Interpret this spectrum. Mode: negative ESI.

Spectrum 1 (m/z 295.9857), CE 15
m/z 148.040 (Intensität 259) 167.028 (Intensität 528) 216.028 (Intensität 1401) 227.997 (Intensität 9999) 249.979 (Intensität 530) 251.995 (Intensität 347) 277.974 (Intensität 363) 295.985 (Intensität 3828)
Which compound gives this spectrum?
Precursor loses SO3 to 216.028. Formula candidates: C12H7FNO3S2- (90% of fragment height). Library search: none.

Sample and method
Source given for the study: Homo sapiens
Study: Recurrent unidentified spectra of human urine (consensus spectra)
